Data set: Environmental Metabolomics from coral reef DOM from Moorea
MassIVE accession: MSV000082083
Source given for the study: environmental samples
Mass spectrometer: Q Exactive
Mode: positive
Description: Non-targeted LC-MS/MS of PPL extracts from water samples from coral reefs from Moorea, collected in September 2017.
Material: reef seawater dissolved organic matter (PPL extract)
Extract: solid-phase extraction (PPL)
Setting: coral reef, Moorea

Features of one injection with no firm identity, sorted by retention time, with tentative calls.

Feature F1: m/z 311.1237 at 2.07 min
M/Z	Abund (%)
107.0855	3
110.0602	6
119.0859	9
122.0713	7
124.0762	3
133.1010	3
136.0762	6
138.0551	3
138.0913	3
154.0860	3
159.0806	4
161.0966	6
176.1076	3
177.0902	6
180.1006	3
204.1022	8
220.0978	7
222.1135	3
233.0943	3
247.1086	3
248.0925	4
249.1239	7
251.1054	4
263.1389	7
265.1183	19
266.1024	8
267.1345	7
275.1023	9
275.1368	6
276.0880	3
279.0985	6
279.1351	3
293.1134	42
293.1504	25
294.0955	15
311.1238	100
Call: Small ions: 138.0913 C8H12NO+, 138.0551 C7H8NO2+, 136.0762 C8H10NO+, 133.1010 C10H13+, 124.0762 C7H10NO+, 122.0713 C6H8N3+, 119.0859 C9H11+, 110.0602 C6H8NO+, 107.0855 C8H11+.

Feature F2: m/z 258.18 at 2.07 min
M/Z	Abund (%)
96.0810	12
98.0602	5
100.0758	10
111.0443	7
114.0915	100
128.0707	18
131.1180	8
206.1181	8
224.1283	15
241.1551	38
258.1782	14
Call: Small ions: 131.1180 C6H15N2O+, 128.0707 C6H10NO2+, 114.0915 C6H12NO+, 111.0443 C6H7O2+, 100.0758 C5H10NO+, 98.0602 C5H8NO+, 96.0810 C6H10N+.

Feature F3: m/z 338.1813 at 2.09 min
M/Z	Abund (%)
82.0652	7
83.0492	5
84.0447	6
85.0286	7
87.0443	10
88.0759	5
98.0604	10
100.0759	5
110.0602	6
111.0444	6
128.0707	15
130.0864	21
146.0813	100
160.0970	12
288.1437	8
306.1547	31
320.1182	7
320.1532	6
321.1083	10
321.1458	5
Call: Small ions: 160.0970 C7H14NO3+, 146.0813 C6H12NO3+, 130.0864 C6H12NO2+, 128.0707 C6H10NO2+, 111.0444 C6H7O2+, 110.0602 C6H8NO+, 98.0604 C5H8NO+, 88.0759 C4H10NO+, 87.0443 C4H7O2+, 85.0286 C4H5O2+, 84.0447 C4H6NO+, 82.0652 C5H8N+.

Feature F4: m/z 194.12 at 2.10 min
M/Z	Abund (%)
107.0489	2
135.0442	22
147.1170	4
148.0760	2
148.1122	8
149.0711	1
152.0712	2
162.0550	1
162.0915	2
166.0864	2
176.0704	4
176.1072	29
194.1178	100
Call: Small ions: 152.0712 C8H10NO2+.

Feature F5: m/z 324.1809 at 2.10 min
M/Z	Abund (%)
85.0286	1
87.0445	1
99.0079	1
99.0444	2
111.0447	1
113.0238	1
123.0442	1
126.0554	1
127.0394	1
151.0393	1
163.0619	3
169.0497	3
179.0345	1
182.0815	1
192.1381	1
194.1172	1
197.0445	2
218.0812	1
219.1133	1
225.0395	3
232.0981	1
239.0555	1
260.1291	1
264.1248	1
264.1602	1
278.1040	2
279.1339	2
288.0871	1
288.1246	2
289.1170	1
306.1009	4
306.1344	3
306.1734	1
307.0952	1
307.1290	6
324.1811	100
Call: Small ions: 169.0497 C8H9O4+, 127.0394 C6H7O3+, 126.0554 C6H8NO2+, 123.0442 C7H7O2+, 113.0238 C5H5O3+, 111.0447 C6H7O2+, 99.0444 C5H7O2+, 99.0079 C4H3O3+, 87.0445 C4H7O2+, 85.0286 C4H5O2+.

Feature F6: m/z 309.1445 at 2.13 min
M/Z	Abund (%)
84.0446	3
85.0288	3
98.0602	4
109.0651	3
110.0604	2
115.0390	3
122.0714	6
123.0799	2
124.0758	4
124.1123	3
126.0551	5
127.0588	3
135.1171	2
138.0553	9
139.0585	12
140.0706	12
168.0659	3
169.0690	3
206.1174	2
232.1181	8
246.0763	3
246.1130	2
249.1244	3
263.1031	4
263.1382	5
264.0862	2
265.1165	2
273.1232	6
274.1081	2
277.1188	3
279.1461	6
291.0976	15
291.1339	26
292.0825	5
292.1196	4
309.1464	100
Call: Small ions: 168.0659 C8H10NO3+, 140.0706 C7H10NO2+, 138.0553 C7H8NO2+, 135.1171 C10H15+, 126.0551 C6H8NO2+, 124.1123 C8H14N+, 124.0758 C7H10NO+, 122.0714 C6H8N3+, 115.0390 C5H7O3+, 110.0604 C6H8NO+, 109.0651 C7H9O+, 98.0602 C5H8NO+, 85.0288 C4H5O2+, 84.0446 C4H6NO+.

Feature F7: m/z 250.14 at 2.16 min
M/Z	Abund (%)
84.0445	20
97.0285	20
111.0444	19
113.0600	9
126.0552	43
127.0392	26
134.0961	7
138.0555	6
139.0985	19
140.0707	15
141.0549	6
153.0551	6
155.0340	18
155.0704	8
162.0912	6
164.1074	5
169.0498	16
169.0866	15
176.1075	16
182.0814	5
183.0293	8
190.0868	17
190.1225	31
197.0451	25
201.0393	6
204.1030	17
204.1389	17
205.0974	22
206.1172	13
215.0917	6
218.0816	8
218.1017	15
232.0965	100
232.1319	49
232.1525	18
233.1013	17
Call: Small ions: 155.0704 C8H11O3+, 141.0549 C7H9O3+, 140.0707 C7H10NO2+, 139.0985 C6H11N4+, 127.0392 C6H7O3+, 126.0552 C6H8NO2+, 113.0600 C6H9O2+, 111.0444 C6H7O2+, 97.0285 C5H5O2+, 84.0445 C4H6NO+. Possible markers: 84.0445 (glutamate or glutamine fragment).

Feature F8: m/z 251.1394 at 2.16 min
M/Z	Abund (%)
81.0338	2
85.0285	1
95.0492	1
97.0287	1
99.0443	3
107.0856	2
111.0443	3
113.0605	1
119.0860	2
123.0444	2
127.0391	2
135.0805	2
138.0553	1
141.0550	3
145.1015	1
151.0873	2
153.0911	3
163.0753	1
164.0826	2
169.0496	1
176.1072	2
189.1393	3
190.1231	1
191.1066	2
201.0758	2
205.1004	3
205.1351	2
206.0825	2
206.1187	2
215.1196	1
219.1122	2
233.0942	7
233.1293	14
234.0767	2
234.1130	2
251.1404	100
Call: Small ions: 151.0873 C8H11N2O+, 145.1015 C11H13+, 141.0550 C7H9O3+, 138.0553 C7H8NO2+, 135.0805 C9H11O+, 127.0391 C6H7O3+, 123.0444 C7H7O2+, 119.0860 C9H11+, 111.0443 C6H7O2+, 107.0856 C8H11+, 99.0443 C5H7O2+, 97.0287 C5H5O2+, 95.0492 C6H7O+, 85.0285 C4H5O2+, 81.0338 C5H5O+.

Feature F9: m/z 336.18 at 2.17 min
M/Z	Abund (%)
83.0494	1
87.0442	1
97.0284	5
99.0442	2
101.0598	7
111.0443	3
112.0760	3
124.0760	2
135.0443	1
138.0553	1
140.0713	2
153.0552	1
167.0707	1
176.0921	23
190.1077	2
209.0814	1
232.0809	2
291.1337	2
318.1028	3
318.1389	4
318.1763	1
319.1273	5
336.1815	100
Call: Small ions: 167.0707 C9H11O3+, 140.0713 C7H10NO2+, 124.0760 C7H10NO+, 112.0760 C6H10NO+, 111.0443 C6H7O2+, 101.0598 C5H9O2+, 99.0442 C5H7O2+, 97.0284 C5H5O2+, 83.0494 C5H7O+.

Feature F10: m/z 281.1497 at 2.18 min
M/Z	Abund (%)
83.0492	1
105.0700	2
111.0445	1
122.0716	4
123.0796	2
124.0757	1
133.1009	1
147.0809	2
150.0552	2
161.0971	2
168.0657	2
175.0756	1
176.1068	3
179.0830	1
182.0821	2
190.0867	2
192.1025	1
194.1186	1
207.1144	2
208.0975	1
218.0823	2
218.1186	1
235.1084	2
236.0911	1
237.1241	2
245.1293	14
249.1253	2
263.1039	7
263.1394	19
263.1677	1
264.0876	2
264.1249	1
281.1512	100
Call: Small ions: 168.0657 C8H10NO3+, 124.0757 C7H10NO+, 122.0716 C6H8N3+, 111.0445 C6H7O2+, 105.0700 C8H9+.

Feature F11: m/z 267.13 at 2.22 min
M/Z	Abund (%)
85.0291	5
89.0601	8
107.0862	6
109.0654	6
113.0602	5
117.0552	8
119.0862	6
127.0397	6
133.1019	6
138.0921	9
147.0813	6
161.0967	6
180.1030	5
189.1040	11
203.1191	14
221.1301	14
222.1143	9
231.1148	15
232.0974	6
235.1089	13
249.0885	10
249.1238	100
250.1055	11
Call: Small ions: 138.0921 C8H12NO+, 89.0601 C4H9O2+.

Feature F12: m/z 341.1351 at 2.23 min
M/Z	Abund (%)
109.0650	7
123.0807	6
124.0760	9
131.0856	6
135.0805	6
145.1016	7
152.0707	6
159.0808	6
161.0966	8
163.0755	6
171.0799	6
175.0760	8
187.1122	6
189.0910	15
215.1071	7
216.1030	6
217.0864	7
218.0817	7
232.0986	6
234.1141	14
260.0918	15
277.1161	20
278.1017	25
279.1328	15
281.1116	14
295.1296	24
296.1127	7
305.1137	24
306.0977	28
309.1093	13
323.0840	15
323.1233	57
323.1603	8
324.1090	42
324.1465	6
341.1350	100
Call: Small ions: 152.0707 C8H10NO2+, 145.1016 C11H13+, 135.0805 C9H11O+, 131.0856 C10H11+, 124.0760 C7H10NO+, 123.0807 C8H11O+, 109.0650 C7H9O+.

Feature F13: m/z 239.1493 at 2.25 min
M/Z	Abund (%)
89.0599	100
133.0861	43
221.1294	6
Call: Small ions: 133.0861 C6H13O3+, 89.0599 C4H9O2+. Possible markers: 133.0861 (polyethylene glycol unit), 89.0599 (polyethylene glycol unit).

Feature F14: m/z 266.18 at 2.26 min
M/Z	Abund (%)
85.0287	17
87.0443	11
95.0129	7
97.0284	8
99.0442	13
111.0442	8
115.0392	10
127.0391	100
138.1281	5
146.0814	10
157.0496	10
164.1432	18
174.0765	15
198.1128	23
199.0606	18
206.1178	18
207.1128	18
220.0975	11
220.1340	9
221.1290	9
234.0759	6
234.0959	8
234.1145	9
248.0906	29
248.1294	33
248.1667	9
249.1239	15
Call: Not annotated.

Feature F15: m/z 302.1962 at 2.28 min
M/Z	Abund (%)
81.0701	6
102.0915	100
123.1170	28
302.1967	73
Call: Small ions: 123.1170 C9H15+, 102.0915 C5H12NO+, 81.0701 C6H9+.
